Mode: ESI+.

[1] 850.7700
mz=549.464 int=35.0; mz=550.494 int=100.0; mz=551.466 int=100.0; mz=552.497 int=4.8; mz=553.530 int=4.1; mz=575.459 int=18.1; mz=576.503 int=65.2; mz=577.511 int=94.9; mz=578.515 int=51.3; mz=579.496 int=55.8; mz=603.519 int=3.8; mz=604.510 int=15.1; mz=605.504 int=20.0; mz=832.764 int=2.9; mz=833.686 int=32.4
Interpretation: Best ion formula, uncertain: C53H102NO6+. What was isolated is the M+2 isotope of that ion. Estimated probability 0.71. Retention time: 27.6 min.

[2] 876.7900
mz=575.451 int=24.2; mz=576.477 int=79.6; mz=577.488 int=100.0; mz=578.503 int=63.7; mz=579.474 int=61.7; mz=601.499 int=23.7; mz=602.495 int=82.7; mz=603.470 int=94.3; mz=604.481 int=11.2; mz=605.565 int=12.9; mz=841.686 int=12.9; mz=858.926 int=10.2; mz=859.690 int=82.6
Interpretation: Best ion formula, uncertain: C55H104NO6+. What was isolated is the M+2 isotope of that ion. Retention time: 27.6 min.

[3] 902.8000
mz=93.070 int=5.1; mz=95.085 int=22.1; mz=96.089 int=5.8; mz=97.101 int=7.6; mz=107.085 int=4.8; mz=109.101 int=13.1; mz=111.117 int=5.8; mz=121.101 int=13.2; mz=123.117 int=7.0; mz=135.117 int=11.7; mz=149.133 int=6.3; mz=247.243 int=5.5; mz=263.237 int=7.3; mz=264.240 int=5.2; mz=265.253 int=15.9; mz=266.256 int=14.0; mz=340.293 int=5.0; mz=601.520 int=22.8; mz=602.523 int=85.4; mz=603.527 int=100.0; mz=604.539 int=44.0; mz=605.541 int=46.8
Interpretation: Fragments with one fitting formula: 149.133 C11H17+, 135.117 C10H15+, 123.117 C9H15+, 121.101 C9H13+, 111.117 C8H15+, 109.101 C8H13+, 97.101 C7H13+, 95.085 C7H11+, 93.070 C7H9+. Retention time: 27.6 min.

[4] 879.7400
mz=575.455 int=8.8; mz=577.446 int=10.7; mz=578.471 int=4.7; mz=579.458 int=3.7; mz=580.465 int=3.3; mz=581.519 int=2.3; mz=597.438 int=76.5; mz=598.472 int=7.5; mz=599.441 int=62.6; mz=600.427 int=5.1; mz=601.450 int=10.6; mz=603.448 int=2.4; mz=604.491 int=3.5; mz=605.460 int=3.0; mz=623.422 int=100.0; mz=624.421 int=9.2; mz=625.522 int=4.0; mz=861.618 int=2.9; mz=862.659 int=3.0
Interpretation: Best ion formula, uncertain: C57H99O6+. This scan alone may not settle the call. Much of the strong signal is not assigned to this ion. Retention time: 27.6 min.

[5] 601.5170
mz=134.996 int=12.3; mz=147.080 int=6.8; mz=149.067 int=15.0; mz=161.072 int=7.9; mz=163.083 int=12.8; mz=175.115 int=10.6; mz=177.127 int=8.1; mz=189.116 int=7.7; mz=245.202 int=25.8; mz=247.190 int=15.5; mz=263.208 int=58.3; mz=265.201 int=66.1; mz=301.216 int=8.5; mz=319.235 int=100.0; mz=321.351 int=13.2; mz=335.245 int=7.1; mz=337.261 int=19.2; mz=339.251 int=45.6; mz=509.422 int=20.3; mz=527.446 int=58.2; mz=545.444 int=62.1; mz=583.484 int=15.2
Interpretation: Best ion formula, uncertain: C39H69O4+. This scan alone may not settle the call. Much of the strong signal is not assigned to this ion. Retention time: 27.7 min.

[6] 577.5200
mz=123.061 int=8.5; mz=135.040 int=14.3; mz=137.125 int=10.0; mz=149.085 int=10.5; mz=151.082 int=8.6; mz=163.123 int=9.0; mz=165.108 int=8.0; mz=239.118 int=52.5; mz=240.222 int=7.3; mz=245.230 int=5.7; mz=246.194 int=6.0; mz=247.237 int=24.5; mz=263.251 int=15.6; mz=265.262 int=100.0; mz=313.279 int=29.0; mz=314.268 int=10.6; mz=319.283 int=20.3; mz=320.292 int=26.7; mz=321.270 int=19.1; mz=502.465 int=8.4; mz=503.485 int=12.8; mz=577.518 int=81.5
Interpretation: The ion is C37H69O4+. This scan alone may not settle the call. Much of the strong signal is not assigned to this ion. Retention time: 27.7 min.

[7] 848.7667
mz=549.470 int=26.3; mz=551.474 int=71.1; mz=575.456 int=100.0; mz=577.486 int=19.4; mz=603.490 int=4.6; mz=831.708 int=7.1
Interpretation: Best ion formula, uncertain: C53H102NO6+. Much of the strong signal is not assigned to this ion. Retention time: 27.7 min.

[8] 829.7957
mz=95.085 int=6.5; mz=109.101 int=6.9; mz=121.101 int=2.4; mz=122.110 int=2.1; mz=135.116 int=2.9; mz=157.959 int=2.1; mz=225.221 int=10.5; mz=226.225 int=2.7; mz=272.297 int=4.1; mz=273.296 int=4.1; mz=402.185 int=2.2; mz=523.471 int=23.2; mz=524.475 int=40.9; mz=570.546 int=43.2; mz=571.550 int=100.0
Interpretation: Fragments with one fitting formula: 109.101 C8H13+, 95.085 C7H11+. Retention time: 27.7 min.

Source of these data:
Organism: Homo sapiens
Acquired on: LTQ Velos ETD
Material: blood plasma
Method: LC-MS/MS lipidomics, positive mode
Clinical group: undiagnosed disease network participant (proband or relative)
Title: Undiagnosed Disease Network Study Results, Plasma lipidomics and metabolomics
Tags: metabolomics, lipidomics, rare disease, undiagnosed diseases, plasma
